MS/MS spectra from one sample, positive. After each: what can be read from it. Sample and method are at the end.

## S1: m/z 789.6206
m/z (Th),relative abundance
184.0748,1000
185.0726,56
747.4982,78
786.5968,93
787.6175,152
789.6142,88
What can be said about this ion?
Best ion formula, uncertain: C44H87NO8P+. The selected precursor is its M+1 isotope peak. (p = 0.58). tR 705 s.

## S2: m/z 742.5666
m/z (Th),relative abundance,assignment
123.1169,34,
146.9787,52,
164.0108,45,
184.0721,1000,
603.5423,107,C36H76O4P+
604.5394,47,C35H75NO4P+
605.5491,126,
683.5026,58,
742.5591,105,C40H82NNaO7P+ precursor
Best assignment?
Best ion formula, uncertain: C40H82NNaO7P+. This ion alone may not settle the call. (p = 0.65). tR 707 s.

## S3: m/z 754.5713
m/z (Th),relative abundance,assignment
91.0505,47,
98.9824,27,
121.0989,36,
124.9979,67,C2H6O4P+
131.0885,31,
164.0025,34,
184.0718,1000,
269.2276,29,
307.2891,29,
337.2835,52,C18H42O3P+
338.2787,30,
339.2826,72,
361.2703,170,C23H37O3+
363.2929,46,
364.2911,59,
389.2997,126,
393.2921,31,
611.5325,60,
613.5602,29,
614.5603,39,
697.4653,30,
752.5620,34,
What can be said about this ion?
Best ion formula, uncertain: C43H81NO7P+. Class: Glycerophospholipids. (p = 0.77). tR 709 s.

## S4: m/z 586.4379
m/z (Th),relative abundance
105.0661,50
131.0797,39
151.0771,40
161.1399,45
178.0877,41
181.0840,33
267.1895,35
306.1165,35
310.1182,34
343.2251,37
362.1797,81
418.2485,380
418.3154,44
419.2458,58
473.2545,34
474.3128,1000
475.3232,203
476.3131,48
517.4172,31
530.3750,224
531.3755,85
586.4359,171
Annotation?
Best ion formula, uncertain: C38H56N3O2+. A better scan would help confirm this. tR 711 s.

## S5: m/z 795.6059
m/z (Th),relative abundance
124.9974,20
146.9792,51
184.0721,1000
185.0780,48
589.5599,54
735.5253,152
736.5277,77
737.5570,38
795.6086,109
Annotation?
Tentatively the lipid PC O-38:5 (C46H84NO7P, [M+H]+). The selected precursor is its M+1 isotope peak. (p = 0.67). tR 712 s.

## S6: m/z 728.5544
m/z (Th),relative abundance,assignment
120.9642,122,
135.1156,118,C10H15+
146.9798,151,
184.0727,1000,
313.2729,114,C22H35N+•
337.2740,621,C24H35N+•
338.2754,201,
339.2868,670,C21H39O3+
340.2959,254,
361.2739,502,C26H35N+•
362.2759,394,
363.2892,356,C26H37N+•
364.2599,408,
364.3012,159,
365.2628,209,
390.2729,216,C20H41NO4P+
392.2888,158,C20H43NO4P+
523.5025,101,C34H67O3+
585.5179,187,C39H69O3+
589.5556,160,
669.4838,117,
726.5314,104,
Annotation?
C41H79NO7P+; most likely C41H78NO7P as [M+H]+. No structure assigned. A better scan would help confirm this. (p = 0.85). tR 712 s.

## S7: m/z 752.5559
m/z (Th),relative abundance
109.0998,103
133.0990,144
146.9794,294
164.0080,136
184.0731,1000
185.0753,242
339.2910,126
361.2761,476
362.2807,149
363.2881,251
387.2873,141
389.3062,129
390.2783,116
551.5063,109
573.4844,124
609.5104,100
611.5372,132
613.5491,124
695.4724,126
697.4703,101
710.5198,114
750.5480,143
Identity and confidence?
Best ion formula, uncertain: C43H79NO7P+. tR 714 s.

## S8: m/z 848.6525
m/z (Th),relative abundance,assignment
146.9783,118,
184.0725,1000,
185.0719,85,
207.1743,52,
305.2188,44,
356.0718,54,
361.2727,43,
459.2397,44,
496.2019,42,
614.0447,41,
782.4890,51,
786.5482,43,
787.5580,98,
789.5729,126,C47H82O7P+
791.5834,57,
793.5890,82,
794.5964,68,
808.0297,42,
844.6684,43,
845.6354,51,
846.6404,66,
848.6528,175,C50H91NO7P+ precursor
What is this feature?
Tentatively the lipid PC O-42:6 (C50H90NO7P, [M+H]+). A better scan would help confirm this. (p = 0.65). tR 715 s.

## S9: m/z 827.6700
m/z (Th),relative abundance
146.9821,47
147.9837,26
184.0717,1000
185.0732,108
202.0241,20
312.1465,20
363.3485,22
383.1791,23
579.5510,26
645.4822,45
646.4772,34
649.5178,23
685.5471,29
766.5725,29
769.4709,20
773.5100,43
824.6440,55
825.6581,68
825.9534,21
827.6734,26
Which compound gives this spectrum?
Tentatively the lipid PC O-40:3 (C48H92NO7P, [M+H]+). The selected precursor is its M+1 isotope peak. (p = 0.69). tR 717 s.

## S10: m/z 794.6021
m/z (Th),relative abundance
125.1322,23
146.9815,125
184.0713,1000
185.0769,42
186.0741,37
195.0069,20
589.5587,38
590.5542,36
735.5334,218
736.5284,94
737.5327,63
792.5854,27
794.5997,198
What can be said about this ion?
Likely the lipid PC O-38:5 (C46H84NO7P, [M+H]+). A better scan would help confirm this. (p = 0.74). tR 718 s.

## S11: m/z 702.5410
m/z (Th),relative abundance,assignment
124.0476,34,
146.9803,79,
147.9859,25,
151.1420,38,
163.1443,25,
184.0728,1000,
185.0752,94,
313.2734,41,
335.2225,33,
337.2721,104,C21H37O3+
339.2863,173,C21H39O3+
340.2895,37,
364.2629,34,
496.4486,31,
517.4061,38,
561.5270,40,
641.4136,36,
645.3699,68,
646.3688,121,
659.6410,26,
699.5461,29,
702.5323,25,C39H77NO7P+ precursor
Annotation?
C39H77NO7P+; most likely C39H76NO7P as [M+H]+. No structure assigned. A better scan would help confirm this. (p = 0.81). tR 720 s.

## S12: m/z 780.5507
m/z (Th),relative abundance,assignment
146.9796,175,
164.0089,21,
164.9927,29,
184.0727,1000,
337.2788,58,
361.2728,54,
389.2997,53,C23H42NaO3+
390.3046,21,
575.5025,40,
577.5134,26,
578.5204,28,
579.5224,23,
597.4849,119,C39H65O4+
598.4863,38,
599.4930,95,
721.4838,130,
722.4739,35,
723.4938,91,
777.5514,54,
778.5585,70,
780.5547,137,C42H80NNaO8P+ precursor
Best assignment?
Best ion formula, uncertain: C42H80NNaO8P+. (p = 0.62). tR 725 s.

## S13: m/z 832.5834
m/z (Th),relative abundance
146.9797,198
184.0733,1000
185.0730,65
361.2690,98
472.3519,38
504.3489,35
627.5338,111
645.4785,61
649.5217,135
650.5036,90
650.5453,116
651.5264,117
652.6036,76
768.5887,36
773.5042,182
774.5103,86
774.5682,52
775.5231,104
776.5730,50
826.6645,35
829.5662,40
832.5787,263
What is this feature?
The ion is C48H83NO8P+. tR 728 s.

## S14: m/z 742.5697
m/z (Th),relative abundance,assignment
86.0962,22,
124.9984,29,
146.9797,55,
164.0062,39,
184.0723,1000,
537.5211,96,C35H69O3+
538.5283,33,
559.5034,23,
601.5272,27,
603.5349,60,
604.5451,30,
605.5487,55,
683.4965,154,C39H72O7P+
684.5027,103,C39H73O7P+•
685.4915,23,
703.4611,25,
742.5724,140,C42H81NO7P+ precursor
What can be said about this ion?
Likely the lipid PC O-34:3 (C42H80NO7P, [M+H]+). (p = 0.77). tR 731 s.

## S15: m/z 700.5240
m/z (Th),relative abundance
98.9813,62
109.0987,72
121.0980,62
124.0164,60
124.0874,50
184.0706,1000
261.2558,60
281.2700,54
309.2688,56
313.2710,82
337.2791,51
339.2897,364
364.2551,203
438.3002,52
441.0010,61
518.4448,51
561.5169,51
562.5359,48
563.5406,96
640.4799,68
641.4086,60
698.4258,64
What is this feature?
Best ion formula, uncertain: C37H76NNaO7P+. tR 731 s.

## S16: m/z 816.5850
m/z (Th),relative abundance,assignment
124.9977,43,
146.9806,40,
175.1353,20,
184.0711,1000,
185.0748,65,
207.9942,39,
611.5508,31,
612.5347,22,
633.5213,44,C43H69O3+
634.5291,38,
673.6336,20,
757.5050,171,
758.5145,110,
759.5154,29,
761.5430,43,C45H78O7P+
813.6055,28,
814.5643,39,
814.6296,38,
816.5883,180,C48H83NO7P+ precursor
Identity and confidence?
Tentatively the lipid PC O-40:8 (C48H82NO7P, [M+H]+). A better scan would help confirm this. (p = 0.63). tR 732 s.

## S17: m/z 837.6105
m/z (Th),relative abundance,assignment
146.9801,54,
184.0719,1000,
185.0752,56,
208.0006,50,
441.2364,38,
629.5461,36,
649.5202,45,
651.5274,103,
651.5852,47,C41H79O5+
653.5411,67,
768.5733,45,
771.5925,49,C43H84N2O7P+
775.5222,77,
776.5501,66,C45H79NO7P+
776.5913,57,C46H83NO6P+
777.5370,64,C45H78O8P+
777.5927,48,
782.6010,50,C45H85NO7P+
834.6036,253,
835.6060,129,
835.6655,70,
837.6120,39,C47H86N2O8P+ precursor
Best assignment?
C47H86N2O8P+; most likely C47H82NO8P as [M+NH4]+. No structure assigned. Class: Glycerophospholipids. (p = 0.75). tR 735 s.

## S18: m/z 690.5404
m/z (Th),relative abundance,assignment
105.1107,71,
107.0818,68,
165.0494,64,
177.1086,63,
184.0741,1000,
184.1257,90,
195.0881,67,
223.0540,54,
253.1383,64,
277.1374,69,
314.2462,51,C21H32NO+
341.1731,79,
346.3296,54,C20H44NO3+
369.2495,54,
375.2191,94,
403.2408,57,
443.1838,50,
465.2751,94,
532.4750,86,
577.3748,141,
687.4261,59,
687.7884,57,
Identity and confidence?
Likely the lipid PC O-30:1 (C38H76NO7P, [M+H]+). (p = 0.75). tR 735 s.

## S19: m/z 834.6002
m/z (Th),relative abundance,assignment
109.1036,58,
146.9820,217,
148.0237,68,C4H6NO5+
184.0737,1000,
185.0762,110,
361.2767,237,
387.2846,58,
627.5237,85,
629.5477,65,C41H73O4+
649.5123,167,
650.5097,72,
651.5427,153,
652.6100,123,
653.5472,173,C43H73O4+
736.4914,58,
773.5111,176,
774.5817,60,
775.5232,224,C45H76O8P+
776.5192,110,C44H75NO8P+
776.5684,72,
832.5843,354,
834.5927,339,C48H85NO8P+ precursor
What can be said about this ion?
Likely the lipid PC 40:6 (C48H84NO8P, [M+H]+). (p = 0.76). tR 736 s.

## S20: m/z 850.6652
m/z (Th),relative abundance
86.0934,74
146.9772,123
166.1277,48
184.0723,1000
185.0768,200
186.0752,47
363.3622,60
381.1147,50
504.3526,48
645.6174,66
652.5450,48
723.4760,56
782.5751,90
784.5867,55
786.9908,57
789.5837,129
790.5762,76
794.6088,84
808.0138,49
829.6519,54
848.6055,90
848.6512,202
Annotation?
Likely the lipid PC O-42:5 (C50H92NO7P, [M+H]+). (p = 0.87). tR 738 s.

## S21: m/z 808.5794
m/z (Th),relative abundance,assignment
86.0915,34,
146.9808,324,
184.0722,1000,
185.0752,32,
465.2379,25,
601.5156,32,
603.5350,70,
604.5383,35,
605.5465,41,C39H73O4+
623.5040,114,C44H65NO+•
624.5025,58,
625.5145,137,
626.5161,74,
627.5278,61,C41H71O4+
628.5618,34,
747.4874,60,
748.5012,68,
749.5090,172,C43H74O8P+
750.5128,69,
751.5287,54,
806.5714,123,
808.5811,268,C46H83NO8P+ precursor
Identity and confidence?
Likely the lipid PC 38:5 (C46H82NO8P, [M+H]+). A better scan would help confirm this. (p = 0.81). tR 743 s.

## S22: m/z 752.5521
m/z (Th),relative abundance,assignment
109.1045,198,
146.9827,179,C4H4O4P+
164.0071,162,C2H8NNaO4P+
184.0735,953,
185.0814,296,C12H11NO+•
289.2533,129,
337.2723,174,C21H37O3+
361.2724,1000,C23H37O3+
362.2711,442,
363.2793,213,
387.2844,398,C23H40NaO3+
389.3044,226,C28H39N+•
390.2762,268,C27H36NO+
441.2364,156,C21H39NaO6P+
551.5009,180,C35H67O4+
571.4591,175,
609.5175,182,
613.5490,142,C39H74NaO3+
695.4772,128,
707.4944,147,C39H73NaO7P+
710.5247,234,
750.5437,271,
What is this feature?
Best ion formula, uncertain: C41H80NNaO7P+. This ion alone may not settle the call. (p = 0.79). tR 750 s.

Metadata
Sample origin: Homo sapiens
MS platform: maXis
Method: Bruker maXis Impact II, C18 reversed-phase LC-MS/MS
Extract: ethyl acetate and methanol
Material: sputum
Clinical group: cystic fibrosis
Study: Longitudinal CF Sputum Samples
Keywords: Cystic Fibrosis
